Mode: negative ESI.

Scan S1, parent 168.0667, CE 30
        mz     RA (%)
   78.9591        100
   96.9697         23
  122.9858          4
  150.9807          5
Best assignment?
Likely inorganic or metal-containing ion. The spectrum may be mixed. RT 348 s.

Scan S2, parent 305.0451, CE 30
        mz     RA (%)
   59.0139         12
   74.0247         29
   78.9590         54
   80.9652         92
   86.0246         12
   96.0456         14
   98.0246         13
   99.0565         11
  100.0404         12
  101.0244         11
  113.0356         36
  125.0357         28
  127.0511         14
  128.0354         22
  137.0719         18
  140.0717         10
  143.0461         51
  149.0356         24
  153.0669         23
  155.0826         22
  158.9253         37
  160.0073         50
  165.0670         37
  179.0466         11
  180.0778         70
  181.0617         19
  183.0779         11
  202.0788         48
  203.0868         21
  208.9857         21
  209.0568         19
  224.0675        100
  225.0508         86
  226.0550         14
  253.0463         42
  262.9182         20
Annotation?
Low-mass fragments fit 155.0826 C7H11N2O2-, 153.0669 C7H9N2O2-, 143.0461 C5H7N2O3-, 140.0717 C7H10NO2-, 137.0719 C7H9N2O-, 128.0354 C5H6NO3-, 127.0511 C5H7N2O2-, 125.0357 C5H5N2O2-, 113.0356 C4H5N2O2-, 101.0244 C4H5O3-, 100.0404 C4H6NO2-, 99.0565 C4H7N2O-, 98.0246 C4H4NO2-, 96.0456 C5H6NO-, 86.0246 C3H4NO2-, 74.0247 C2H4NO2-, 59.0139 C2H3O2-. Often a marker: 74.0247 (glycinate); isomers are possible. No confident formula. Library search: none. RT 348 s.

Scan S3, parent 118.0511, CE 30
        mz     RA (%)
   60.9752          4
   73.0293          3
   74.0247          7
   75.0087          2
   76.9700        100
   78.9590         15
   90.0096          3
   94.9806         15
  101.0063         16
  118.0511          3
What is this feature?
Best ion formula, uncertain: C4H8NO3-. Some main peaks are unassigned, so the spectrum may be mixed. RT 349 s.

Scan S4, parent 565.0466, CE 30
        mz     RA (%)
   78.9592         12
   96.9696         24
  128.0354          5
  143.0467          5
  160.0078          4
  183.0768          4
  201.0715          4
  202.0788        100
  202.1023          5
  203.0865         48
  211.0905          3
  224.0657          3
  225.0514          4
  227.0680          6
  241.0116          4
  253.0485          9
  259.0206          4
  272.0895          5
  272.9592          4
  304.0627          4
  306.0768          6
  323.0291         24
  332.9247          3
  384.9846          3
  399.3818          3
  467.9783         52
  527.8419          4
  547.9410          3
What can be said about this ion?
Best ion formula, uncertain: C15H23N2O17P2-. The spectrum may be mixed. RT 349 s.
Peak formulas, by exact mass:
  78.9592 O3P-
  96.9696 H2O4P-
  128.0354 C5H6NO3-
  143.0467 C5H7N2O3-
  241.0116 C6H10O8P-
  253.0485 C8H14O7P-
  259.0206 C8H7N2O8-
  272.0895 C8H19NO7P-
  323.0291 C9H12N2O9P-
Chance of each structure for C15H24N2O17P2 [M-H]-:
  Uridine diphosphate glucose, O=c1nc(O)ccn1C1OC(COP(=O)(O)OP(=O)(O)OC2OC(CO)C(O)C(O)C2O)C(O)C1O (0.30)
  something else (0.70)

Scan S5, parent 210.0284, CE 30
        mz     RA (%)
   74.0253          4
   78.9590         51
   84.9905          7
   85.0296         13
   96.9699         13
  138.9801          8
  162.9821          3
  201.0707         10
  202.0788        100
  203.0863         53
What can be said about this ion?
The ion is C4H9N3O5P-. Some main peaks are unassigned, so the spectrum may be mixed. RT 349 s.

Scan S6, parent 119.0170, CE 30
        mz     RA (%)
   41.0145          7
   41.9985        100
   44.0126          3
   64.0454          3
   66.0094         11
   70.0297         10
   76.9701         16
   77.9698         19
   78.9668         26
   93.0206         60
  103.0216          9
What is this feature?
Losses from the precursor: C3H6 to 76.9701. No confident formula. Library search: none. RT 350 s.

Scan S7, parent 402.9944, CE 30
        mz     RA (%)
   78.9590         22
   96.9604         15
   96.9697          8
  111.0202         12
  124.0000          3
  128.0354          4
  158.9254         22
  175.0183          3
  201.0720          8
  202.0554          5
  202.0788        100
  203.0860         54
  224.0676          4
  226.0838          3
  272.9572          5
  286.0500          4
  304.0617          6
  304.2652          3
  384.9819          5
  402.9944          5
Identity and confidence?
The ion is C9H13N2O12P2-. Some main peaks are unassigned, so the spectrum may be mixed. RT 350 s.

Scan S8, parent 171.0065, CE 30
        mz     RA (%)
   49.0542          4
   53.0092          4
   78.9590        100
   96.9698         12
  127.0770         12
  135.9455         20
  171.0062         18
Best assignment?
The ion is C3H8O6P-. A better scan would help confirm this. RT 350 s.
Peak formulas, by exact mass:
  78.9590 O3P- (loss of C3H8O3)
  96.9698 H2O4P- (loss of C3H6O2)
  171.0062 C3H8O6P- precursor

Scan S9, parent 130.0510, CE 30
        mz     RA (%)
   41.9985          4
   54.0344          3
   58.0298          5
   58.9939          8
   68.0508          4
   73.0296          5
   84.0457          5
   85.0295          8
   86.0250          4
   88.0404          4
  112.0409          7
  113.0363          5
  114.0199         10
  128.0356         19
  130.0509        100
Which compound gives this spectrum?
The ion is C5H8NO3-. RT 350 s.
Peak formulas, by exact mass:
  41.9985 CNO- (loss of C4H8O2)
  54.0344 C3H4N- (loss of C2H4O3)
  58.0298 C2H4NO- (loss of C3H4O2)
  68.0508 C4H6N- (loss of CH2O3)
  73.0296 C3H5O2- (loss of C2H3NO)
  84.0457 C4H6NO- (loss of CH2O2)
  85.0295 C4H5O2- (loss of CH3NO)
  86.0250 C3H4NO2- (loss of C2H4O)
  88.0404 C3H6NO2- (loss of C2H2O)
  112.0409 C5H6NO2- (loss of H2O)
  114.0199 C4H4NO3- (loss of CH4)
  130.0509 C5H8NO3- precursor

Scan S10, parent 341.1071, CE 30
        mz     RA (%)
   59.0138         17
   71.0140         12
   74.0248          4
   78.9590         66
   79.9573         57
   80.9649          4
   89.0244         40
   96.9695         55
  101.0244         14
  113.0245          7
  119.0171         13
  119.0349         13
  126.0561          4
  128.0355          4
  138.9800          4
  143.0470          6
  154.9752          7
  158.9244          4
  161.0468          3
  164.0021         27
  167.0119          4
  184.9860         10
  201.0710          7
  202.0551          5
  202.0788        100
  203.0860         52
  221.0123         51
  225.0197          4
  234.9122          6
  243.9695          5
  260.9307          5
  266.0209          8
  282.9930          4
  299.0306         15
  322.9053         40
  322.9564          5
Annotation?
Low-mass fragments fit 119.0349 C4H7O4-, 113.0245 C5H5O3-, 101.0244 C4H5O3-, 89.0244 C3H5O3-, 71.0140 C3H3O2-, 59.0138 C2H3O2-. Often a marker: 89.0244 (lactate); isomers are possible. No confident formula. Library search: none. RT 350 s.

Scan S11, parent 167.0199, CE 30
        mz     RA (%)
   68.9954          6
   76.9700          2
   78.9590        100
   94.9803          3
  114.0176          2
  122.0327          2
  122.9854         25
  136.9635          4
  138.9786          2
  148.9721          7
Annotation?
Likely inorganic or metal-containing ion. RT 350 s.

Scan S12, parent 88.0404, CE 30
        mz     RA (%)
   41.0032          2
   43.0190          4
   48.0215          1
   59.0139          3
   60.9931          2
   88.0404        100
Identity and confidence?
Losses from the precursor: CH3NO to 43.0190. Low-mass fragments fit 59.0139 C2H3O2-, 43.0190 C2H3O-, 41.0032 C2HO-. No confident formula. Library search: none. RT 351 s.

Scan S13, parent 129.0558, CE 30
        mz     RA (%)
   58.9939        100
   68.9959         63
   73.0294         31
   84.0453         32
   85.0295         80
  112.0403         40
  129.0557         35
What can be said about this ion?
The ion is C6H9O3-. RT 351 s.

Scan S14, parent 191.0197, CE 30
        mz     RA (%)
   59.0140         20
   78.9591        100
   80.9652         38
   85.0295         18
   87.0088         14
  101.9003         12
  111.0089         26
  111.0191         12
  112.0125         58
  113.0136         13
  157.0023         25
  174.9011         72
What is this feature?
The ion is C6H7O7-. Some main peaks are unassigned, so the spectrum may be mixed. RT 351 s.

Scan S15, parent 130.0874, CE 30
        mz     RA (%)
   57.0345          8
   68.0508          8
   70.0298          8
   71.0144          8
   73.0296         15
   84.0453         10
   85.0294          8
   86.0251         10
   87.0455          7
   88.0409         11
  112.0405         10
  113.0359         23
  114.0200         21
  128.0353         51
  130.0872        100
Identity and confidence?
The ion is C6H12NO2-. The spectrum may be mixed. RT 351 s.

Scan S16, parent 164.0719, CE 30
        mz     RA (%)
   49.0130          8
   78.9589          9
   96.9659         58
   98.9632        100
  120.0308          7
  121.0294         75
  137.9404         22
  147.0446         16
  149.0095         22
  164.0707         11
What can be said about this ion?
The ion is C9H10NO2-. The spectrum may be mixed. RT 352 s.

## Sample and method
MS platform: Thermo Orbitrap Exploris 120
This injection: run type: pooled QC; material: Tumor cells; chromatography: HILIC; ACQUITY UPLC BEH Amide (150 x 2.1 mm, 1.7 μm)
Project: Comparative Untargeted Metabolomics of TIGAR-Knockout and Control HT29 CL.16E Cells
